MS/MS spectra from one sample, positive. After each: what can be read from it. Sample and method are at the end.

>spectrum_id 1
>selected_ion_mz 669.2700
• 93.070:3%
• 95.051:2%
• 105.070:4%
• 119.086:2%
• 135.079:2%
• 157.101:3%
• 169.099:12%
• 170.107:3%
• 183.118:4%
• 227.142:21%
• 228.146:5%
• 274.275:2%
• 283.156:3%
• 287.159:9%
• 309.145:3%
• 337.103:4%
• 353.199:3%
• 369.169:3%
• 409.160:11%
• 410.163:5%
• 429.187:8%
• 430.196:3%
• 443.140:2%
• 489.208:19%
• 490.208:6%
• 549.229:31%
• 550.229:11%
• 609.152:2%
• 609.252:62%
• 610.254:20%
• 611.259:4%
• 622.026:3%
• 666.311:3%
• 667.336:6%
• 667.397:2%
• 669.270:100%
Tentative composition C30H46NaO15+. A better scan would help confirm this. tR 5.3 min.
Fragment ions: m/z 93.070 C7H9+ | m/z 105.070 C8H9+ | m/z 183.118 C14H15+ | m/z 309.145 C18H22NaO3+ | m/z 369.169 C20H26NaO5+ | m/z 409.160 C13H29O14+ | m/z 429.187 C22H30NaO7+ | m/z 489.208 C24H34NaO9+ (C6H12O6 lost) | m/z 609.252 C28H42NaO13+ (C2H4O2 lost) | m/z 669.270 C30H46NaO15+ (precursor)

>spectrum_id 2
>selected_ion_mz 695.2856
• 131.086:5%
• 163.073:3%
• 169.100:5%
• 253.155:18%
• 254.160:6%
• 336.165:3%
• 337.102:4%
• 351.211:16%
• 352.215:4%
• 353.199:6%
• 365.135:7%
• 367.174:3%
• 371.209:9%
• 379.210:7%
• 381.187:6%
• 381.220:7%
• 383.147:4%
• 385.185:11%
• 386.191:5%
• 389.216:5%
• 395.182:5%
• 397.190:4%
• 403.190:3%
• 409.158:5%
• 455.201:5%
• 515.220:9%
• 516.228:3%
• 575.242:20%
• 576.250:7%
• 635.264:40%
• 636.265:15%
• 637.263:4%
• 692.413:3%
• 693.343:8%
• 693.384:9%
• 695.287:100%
Tentative composition C32H48NaO15+. tR 5.5 min.
Fragment ions: m/z 131.086 C10H11+ | m/z 163.073 C8H12NaO2+ | m/z 253.155 C16H22NaO+ | m/z 383.147 C20H24NaO6+ | m/z 395.182 C22H28NaO5+ | m/z 409.158 C13H29O14+ | m/z 455.201 C24H32NaO7+ | m/z 515.220 C24H35O12+ (C8H13NaO3 lost) | m/z 635.264 C30H44NaO13+ (C2H4O2 lost) | m/z 695.287 C32H48NaO15+ (precursor)

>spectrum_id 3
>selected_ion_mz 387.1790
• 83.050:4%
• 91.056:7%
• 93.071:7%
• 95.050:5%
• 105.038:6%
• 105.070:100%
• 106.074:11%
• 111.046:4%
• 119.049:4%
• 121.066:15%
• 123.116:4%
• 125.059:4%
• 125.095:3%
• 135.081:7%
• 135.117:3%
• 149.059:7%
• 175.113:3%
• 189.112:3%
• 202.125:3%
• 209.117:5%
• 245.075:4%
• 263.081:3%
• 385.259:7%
Likely formula C22H26O6 ([M+H]+, ion C22H27O6+). tR 5.2 min.
Fragment ions: m/z 83.050 C5H7O+ | m/z 91.056 C7H7+ | m/z 93.071 C7H9+ | m/z 95.050 C6H7O+ | m/z 105.070 C8H9+ | m/z 121.066 C8H9O+ | m/z 135.081 C9H11O+ | m/z 149.059 C9H9O2+ | m/z 209.117 C12H17O3+ (C10H10O3 lost)
Chance of each structure for C22H26O6 [M+H]+: Cc1ccc(C2OC3COC(c4ccc(C)cc4)OC3C(C(O)CO)O2)cc1 (51%) | Cc1ccc(C2OCC(C3OC(c4ccc(C)cc4)OC3C(O)CO)O2)cc1 (5%) | Cc1ccc(C2OCC(C(O)C(O)C3COC(c4ccc(C)cc4)O3)O2)cc1 (4%) | not listed (40%)

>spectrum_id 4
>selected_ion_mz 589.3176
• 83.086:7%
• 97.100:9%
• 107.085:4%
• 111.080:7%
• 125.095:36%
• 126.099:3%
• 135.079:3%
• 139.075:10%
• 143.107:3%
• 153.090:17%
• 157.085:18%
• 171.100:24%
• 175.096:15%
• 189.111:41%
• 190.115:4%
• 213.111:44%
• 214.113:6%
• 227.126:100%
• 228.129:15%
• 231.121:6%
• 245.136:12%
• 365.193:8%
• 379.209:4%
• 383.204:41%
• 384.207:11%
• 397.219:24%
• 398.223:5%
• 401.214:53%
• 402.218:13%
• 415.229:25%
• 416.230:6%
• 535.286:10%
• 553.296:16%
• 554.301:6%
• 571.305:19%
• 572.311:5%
Tentative composition C29H49O12+. This ion alone may not settle the call. tR 5.6 min.

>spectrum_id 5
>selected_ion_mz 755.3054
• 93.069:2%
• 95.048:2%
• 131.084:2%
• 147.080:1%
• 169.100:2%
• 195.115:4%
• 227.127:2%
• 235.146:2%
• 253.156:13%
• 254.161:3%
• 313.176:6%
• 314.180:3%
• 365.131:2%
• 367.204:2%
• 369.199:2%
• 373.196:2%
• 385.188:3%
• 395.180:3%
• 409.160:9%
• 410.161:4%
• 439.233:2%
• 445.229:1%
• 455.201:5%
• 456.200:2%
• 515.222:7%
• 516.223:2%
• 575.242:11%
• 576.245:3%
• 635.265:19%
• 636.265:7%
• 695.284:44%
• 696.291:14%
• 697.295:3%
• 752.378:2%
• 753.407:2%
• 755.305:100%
Tentative composition C34H52NaO17+. tR 5.5 min.
Fragment ions: m/z 253.156 C16H22NaO+ | m/z 313.176 C18H26NaO3+ | m/z 455.201 C24H32NaO7+ | m/z 515.222 C26H36NaO9+ | m/z 575.242 C26H39O14+ (C8H13NaO3 lost) | m/z 695.284 C32H48NaO15+ (C2H4O2 lost) | m/z 755.305 C34H52NaO17+ (precursor)

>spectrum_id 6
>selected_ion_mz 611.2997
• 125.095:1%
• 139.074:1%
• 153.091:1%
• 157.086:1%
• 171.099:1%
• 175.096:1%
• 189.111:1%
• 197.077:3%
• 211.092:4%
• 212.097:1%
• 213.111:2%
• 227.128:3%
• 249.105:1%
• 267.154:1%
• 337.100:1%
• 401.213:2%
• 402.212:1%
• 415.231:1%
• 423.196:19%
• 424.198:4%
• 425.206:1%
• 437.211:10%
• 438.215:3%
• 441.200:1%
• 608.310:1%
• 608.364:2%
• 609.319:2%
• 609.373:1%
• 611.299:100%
Tentative composition C29H48NaO12+. A better scan would help confirm this. tR 5.6 min.

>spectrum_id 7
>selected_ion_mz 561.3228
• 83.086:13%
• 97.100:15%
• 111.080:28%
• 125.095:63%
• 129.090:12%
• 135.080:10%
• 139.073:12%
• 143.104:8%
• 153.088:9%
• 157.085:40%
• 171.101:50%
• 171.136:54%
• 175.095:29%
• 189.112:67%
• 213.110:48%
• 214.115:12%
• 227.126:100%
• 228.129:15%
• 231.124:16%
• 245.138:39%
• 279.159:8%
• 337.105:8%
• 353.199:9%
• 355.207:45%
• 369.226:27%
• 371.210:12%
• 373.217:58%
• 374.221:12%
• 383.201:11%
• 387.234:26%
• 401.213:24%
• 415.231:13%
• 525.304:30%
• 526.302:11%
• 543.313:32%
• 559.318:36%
Tentative composition C28H49O11+. A better scan would help confirm this. tR 5.5 min.
Fragment ions: m/z 83.086 C6H11+ | m/z 97.100 C7H13+ | m/z 111.080 C7H11O+ | m/z 125.095 C8H13O+ | m/z 129.090 C7H13O2+ | m/z 135.080 C9H11O+ | m/z 157.085 C8H13O3+ | m/z 171.101 C9H15O3+ | m/z 175.095 C8H15O4+ | m/z 189.112 C9H17O4+ | m/z 231.124 C11H19O5+ | m/z 245.138 C12H21O5+ | m/z 279.159 C16H23O4+ | m/z 353.199 C19H29O6+ | m/z 369.226 C20H33O6+ (C8H16O5 lost) | m/z 371.210 C19H31O7+ (C9H18O4 lost) | m/z 415.231 C21H35O8+ (C7H14O3 lost) | m/z 525.304 C28H45O9+ (2 H2O lost) | m/z 543.313 C28H47O10+ (H2O lost)

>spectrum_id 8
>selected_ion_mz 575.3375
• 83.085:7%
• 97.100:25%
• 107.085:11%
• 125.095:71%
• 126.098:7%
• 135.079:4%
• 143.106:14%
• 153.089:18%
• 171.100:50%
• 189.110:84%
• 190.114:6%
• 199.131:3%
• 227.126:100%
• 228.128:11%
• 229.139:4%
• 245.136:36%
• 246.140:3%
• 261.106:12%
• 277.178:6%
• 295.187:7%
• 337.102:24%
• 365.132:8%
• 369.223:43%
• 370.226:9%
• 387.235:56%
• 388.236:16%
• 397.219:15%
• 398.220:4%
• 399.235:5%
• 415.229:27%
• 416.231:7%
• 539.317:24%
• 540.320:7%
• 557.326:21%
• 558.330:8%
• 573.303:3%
Losses from the precursor: H2O to 557.326, 2 H2O to 539.317. By mass alone: 97.100 C7H13+, 83.085 C6H11+. tR 5.7 min.

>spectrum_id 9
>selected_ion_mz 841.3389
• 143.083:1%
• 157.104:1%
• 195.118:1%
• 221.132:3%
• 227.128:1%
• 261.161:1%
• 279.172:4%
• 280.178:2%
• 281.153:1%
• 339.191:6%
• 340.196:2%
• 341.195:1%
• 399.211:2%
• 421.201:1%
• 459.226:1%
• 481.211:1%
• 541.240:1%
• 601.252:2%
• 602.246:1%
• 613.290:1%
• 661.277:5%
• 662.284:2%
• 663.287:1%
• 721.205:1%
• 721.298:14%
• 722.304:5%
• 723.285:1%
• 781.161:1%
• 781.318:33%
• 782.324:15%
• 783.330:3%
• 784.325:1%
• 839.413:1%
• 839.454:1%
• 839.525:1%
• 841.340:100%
Losses from the precursor: C2H4O2 to 781.318, C6H12O6 to 661.277. tR 5.7 min.

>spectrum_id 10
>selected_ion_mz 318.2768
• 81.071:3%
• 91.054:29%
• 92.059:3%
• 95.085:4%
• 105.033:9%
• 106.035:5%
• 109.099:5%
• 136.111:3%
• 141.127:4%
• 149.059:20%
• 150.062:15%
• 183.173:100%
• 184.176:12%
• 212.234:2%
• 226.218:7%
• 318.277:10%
Likely formula C18H36O4 ([M+H]+, ion C18H37O4+). The selected precursor is its M+1 isotope peak. tR 5.6 min.

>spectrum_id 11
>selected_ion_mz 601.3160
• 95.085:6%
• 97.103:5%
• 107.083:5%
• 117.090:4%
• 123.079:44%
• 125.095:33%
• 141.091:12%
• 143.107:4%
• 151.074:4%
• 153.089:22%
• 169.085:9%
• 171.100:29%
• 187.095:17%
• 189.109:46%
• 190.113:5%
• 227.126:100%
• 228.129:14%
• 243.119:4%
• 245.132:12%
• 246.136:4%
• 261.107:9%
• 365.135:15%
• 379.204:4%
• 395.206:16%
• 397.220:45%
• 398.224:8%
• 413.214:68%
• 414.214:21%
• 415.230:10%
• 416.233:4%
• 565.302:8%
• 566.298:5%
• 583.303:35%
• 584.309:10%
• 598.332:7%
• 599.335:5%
Likely formula C30H48O12 ([M+H]+, ion C30H49O12+). tR 5.7 min.
Fragment ions: m/z 95.085 C7H11+ | m/z 97.103 C7H13+ | m/z 117.090 C6H13O2+ | m/z 123.079 C8H11O+ | m/z 125.095 C8H13O+ | m/z 141.091 C8H13O2+ | m/z 169.085 C9H13O3+ | m/z 171.100 C9H15O3+ | m/z 227.126 C12H19O4+ | m/z 243.119 C19H15+ | m/z 245.132 C19H17+ | m/z 395.206 C21H31O7+ | m/z 397.220 C21H33O7+ | m/z 413.214 C21H33O8+ (C9H16O4 lost) | m/z 415.230 C21H35O8+ (C9H14O4 lost) | m/z 565.302 C30H45O10+ (2 H2O lost)

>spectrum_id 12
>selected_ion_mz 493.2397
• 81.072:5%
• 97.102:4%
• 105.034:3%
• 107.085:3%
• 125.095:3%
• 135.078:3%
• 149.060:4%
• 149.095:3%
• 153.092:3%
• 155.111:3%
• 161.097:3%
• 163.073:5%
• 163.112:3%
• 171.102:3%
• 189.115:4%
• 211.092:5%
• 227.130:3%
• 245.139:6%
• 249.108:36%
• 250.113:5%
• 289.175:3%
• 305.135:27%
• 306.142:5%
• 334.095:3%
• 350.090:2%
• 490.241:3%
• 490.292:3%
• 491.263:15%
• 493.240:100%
Likely formula C24H38O9 ([M+Na]+, ion C24H38NaO9+). A better scan would help confirm this. tR 5.2 min.
Fragment ions: m/z 81.072 C6H9+ | m/z 97.102 C7H13+ | m/z 105.034 C7H5O+ | m/z 135.078 C7H12NaO+ | m/z 149.095 C8H14NaO+ | m/z 153.092 C9H13O2+ | m/z 161.097 C11H13O+ | m/z 163.073 C8H12NaO2+ | m/z 163.112 C11H15O+ | m/z 189.115 C9H17O4+ | m/z 227.130 C12H19O4+ | m/z 249.108 C12H18NaO4+ | m/z 305.135 C15H22NaO5+ (C9H16O4 lost) | m/z 493.240 C24H38NaO9+ (precursor)

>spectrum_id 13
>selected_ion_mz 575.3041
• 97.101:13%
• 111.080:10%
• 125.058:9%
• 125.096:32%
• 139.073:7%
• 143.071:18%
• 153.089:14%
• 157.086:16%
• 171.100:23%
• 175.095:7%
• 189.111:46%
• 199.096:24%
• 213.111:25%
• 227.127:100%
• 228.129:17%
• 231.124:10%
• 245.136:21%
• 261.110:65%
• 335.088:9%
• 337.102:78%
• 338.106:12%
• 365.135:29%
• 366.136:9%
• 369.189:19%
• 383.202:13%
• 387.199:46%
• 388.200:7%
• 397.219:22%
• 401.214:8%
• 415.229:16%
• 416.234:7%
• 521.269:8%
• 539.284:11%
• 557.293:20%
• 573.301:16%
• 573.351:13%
Tentative composition C28H47O12+. tR 5.5 min.
Fragment ions: m/z 97.101 C7H13+ | m/z 111.080 C7H11O+ | m/z 125.058 C7H9O2+ | m/z 125.096 C8H13O+ | m/z 143.071 C7H11O3+ | m/z 157.086 C8H13O3+ | m/z 171.100 C9H15O3+ | m/z 189.111 C9H17O4+ | m/z 199.096 C10H15O4+ | m/z 213.111 C11H17O4+ | m/z 227.127 C12H19O4+ | m/z 231.124 C11H19O5+ | m/z 245.136 C19H17+ | m/z 369.189 C19H29O7+ | m/z 387.199 C19H31O8+ (C9H16O4 lost) | m/z 539.284 C28H43O10+ (2 H2O lost) | m/z 557.293 C28H45O11+ (H2O lost)

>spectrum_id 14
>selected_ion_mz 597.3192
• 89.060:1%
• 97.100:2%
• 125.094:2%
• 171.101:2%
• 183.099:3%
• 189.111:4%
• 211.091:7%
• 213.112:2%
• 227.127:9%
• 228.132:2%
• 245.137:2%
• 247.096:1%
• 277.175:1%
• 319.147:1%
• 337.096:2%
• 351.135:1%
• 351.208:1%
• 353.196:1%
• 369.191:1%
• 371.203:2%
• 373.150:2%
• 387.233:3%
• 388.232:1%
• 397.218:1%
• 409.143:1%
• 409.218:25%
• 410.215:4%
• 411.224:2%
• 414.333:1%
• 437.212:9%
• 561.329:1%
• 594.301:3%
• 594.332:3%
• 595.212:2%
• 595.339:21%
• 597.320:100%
By mass alone: 97.100 C7H13+, 89.060 C4H9O2+. tR 5.7 min.

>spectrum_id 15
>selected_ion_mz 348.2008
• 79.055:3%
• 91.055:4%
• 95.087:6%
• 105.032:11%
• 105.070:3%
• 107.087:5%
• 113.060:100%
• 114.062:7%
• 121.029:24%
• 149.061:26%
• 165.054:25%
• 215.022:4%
[M+NH4]+ of C16H26O7, probably Tetraethylene glycol dimethacrylate, C=C(C)C(=O)OCCOCCOCCOCCOC(=O)C(=C)C. tR 5.2 min.
Fragment ions: m/z 91.055 C7H7+ | m/z 95.087 C7H11+ | m/z 107.087 C8H11+ | m/z 113.060 C6H9O2+ (piece *CCOC(=O)C(=C)C) | m/z 121.029 C7H5O2+ | m/z 149.061 C9H9O2+ (C7H21NO5 lost) | m/z 165.054 C9H9O3+ (C7H21NO4 lost)
Chance of each structure for C16H26O7 [M+NH4]+: Tetraethylene glycol dimethacrylate, C=C(C)C(=O)OCCOCCOCCOCCOC(=O)C(=C)C (76%) | not listed (24%)

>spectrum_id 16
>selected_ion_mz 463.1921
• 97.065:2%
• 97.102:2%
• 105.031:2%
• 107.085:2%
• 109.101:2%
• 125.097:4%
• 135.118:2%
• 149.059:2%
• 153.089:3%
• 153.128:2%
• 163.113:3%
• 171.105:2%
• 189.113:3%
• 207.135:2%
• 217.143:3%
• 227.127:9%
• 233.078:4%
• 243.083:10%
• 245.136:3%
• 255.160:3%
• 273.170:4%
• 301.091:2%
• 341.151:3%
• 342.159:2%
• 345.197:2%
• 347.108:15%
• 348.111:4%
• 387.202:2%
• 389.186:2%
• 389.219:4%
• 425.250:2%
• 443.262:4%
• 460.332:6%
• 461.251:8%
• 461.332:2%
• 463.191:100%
Tentative composition C22H32NaO9+. A better scan would help confirm this. tR 5.4 min.
Fragment ions: m/z 97.065 C6H9O+ | m/z 97.102 C7H13+ | m/z 105.031 C5H6NaO+ | m/z 125.097 C8H13O+ | m/z 135.118 C10H15+ | m/z 153.089 C7H14NaO2+ | m/z 153.128 C10H17O+ | m/z 163.113 C11H15O+ | m/z 189.113 C9H17O4+ | m/z 207.135 C11H20NaO2+ | m/z 217.143 C11H21O4+ | m/z 233.078 C11H14NaO4+ | m/z 347.108 C16H20NaO7+ (C6H12O2 lost) | m/z 389.186 C18H29O9+ (C4H3Na lost) | m/z 463.191 C22H32NaO9+ (precursor)

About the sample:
Sample origin: Homo sapiens
Instrument: maXis
Preparation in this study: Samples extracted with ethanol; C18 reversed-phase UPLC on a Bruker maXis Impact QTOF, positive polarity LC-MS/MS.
Clinical group: healthy late preterm infant
Method: C18 RP-UPLC maXis Impact positive mode
Material: feces
Keywords: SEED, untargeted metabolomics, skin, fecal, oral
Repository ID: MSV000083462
